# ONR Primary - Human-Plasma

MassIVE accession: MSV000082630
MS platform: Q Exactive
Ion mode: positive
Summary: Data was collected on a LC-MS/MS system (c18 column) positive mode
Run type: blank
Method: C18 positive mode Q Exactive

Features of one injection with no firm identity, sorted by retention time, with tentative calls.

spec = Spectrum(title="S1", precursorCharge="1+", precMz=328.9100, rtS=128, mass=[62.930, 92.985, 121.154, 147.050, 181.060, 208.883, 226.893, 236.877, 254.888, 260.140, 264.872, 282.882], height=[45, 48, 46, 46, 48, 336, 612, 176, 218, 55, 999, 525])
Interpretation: Reads as inorganic or metal-containing ion. (p = 0.80)

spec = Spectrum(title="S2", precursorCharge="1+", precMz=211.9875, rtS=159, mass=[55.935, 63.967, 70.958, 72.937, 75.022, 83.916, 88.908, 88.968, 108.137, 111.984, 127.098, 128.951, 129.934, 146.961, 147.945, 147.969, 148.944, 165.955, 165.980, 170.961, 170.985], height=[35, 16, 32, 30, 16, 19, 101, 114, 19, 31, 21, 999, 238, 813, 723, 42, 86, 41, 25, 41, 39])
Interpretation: Reads as inorganic or metal-containing ion. (p = 0.65)

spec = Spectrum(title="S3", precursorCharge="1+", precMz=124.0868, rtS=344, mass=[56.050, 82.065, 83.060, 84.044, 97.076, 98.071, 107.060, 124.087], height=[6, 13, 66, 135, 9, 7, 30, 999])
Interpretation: Ion formula C6H10N3+; adduct and structure open.

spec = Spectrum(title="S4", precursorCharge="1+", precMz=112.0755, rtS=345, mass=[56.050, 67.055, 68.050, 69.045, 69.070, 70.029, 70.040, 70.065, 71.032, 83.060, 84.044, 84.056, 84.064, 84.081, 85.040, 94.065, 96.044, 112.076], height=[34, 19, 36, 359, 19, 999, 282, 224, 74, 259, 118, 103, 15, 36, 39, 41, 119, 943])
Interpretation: Likely formula C6H9NO ([M+H]+, ion C6H10NO+). (p = 0.78).
Peak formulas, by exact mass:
  112.076 = precursor
  96.044 = C5H6NO+ loss of CH4
  94.065 = C6H8N+ loss of H2O
  84.044 = C4H6NO+ loss of C2H4
  70.065 = C4H8N+ loss of C2H2O
  70.029 = C3H4NO+ loss of C3H6

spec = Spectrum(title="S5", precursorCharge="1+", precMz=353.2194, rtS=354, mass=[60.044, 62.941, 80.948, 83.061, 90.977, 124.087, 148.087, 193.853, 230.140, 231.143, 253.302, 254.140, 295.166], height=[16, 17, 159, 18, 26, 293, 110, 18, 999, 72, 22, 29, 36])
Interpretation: No formula scored well. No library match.

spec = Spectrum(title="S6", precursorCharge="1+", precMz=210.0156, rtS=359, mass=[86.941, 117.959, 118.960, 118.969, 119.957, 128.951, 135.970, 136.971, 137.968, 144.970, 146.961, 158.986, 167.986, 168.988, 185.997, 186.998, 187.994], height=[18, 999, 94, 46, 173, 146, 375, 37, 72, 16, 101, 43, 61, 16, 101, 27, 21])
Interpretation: Reads as inorganic or metal-containing ion. (p = 0.80)

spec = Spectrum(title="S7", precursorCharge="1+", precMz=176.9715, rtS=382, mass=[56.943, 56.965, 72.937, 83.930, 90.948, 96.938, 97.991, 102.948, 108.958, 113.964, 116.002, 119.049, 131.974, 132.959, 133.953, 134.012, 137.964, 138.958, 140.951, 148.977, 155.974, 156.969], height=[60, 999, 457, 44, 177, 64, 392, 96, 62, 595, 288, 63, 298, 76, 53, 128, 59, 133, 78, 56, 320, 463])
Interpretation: Reads as inorganic or metal-containing ion. (p = 0.80)

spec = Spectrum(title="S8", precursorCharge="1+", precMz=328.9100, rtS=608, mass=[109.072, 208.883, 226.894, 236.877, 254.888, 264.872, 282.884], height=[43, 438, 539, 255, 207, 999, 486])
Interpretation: Reads as inorganic or metal-containing ion. (p = 0.80)

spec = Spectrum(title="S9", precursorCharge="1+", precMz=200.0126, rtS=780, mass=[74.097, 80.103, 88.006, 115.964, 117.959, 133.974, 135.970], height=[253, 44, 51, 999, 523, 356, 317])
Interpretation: Reads as inorganic or metal-containing ion. (p = 0.80)

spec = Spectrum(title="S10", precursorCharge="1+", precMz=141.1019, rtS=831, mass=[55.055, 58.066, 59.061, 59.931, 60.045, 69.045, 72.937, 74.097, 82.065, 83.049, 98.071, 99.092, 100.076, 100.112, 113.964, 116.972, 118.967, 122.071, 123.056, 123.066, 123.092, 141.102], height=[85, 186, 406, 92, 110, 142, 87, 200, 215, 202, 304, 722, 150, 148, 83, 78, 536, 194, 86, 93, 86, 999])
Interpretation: Likely formula C7H12N2O ([M+H]+, ion C7H13N2O+). (p = 0.89).
Peak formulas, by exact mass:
  141.102 = precursor
  123.092 = C7H11N2+ loss of H2O
  100.076 = C5H10NO+ loss of C2H3N
  99.092 = C5H11N2+ loss of C2H2O
  83.049 = C5H7O+ loss of C2H6N2
  82.065 = C5H8N+ loss of C2H5NO
  74.097 = C4H12N+ loss of C3HNO
  69.045 = C3H5N2+ loss of C4H8O
  60.045 = C2H6NO+ loss of C5H7N
  59.061 = C2H7N2+ loss of C5H6O
  58.066 = C3H8N+ loss of C4H5NO
  55.055 = C4H7+ loss of C3H6N2O

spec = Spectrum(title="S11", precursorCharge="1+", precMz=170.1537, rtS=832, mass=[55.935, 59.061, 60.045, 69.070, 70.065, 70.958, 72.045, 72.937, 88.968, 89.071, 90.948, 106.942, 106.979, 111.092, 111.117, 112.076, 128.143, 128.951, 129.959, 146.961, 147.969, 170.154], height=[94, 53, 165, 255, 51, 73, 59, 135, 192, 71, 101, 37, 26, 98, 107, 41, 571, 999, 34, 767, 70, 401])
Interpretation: Ion formula probably C10H20NO+. Some main peaks are unassigned, so the spectrum may be mixed.

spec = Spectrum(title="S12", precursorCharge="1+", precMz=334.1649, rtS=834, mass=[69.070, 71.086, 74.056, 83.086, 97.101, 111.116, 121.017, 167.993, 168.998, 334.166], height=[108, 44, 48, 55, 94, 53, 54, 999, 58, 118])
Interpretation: Likely formula C19H27NS2 ([M+H]+, ion C19H28NS2+). (p = 0.85).
Peak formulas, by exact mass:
  334.166 = precursor
  167.993 = C7H6NS2+
  111.116 = C8H15+
  97.101 = C7H13+
  83.086 = C6H11+
  71.086 = C5H11+
  69.070 = C5H9+

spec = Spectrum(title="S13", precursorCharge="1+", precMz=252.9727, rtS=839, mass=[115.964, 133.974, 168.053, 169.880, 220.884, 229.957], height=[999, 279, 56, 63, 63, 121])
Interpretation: Reads as inorganic or metal-containing ion. (p = 0.80)
